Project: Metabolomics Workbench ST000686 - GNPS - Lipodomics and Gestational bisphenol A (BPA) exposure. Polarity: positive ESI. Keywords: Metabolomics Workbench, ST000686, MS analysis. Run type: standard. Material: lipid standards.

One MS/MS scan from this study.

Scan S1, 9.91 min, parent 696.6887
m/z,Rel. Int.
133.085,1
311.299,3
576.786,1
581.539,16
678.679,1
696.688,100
Candidate ion formulas, none certain: C44H90NO4+, score 0.80. The first would be C44H89NO4 as [M+H]+.
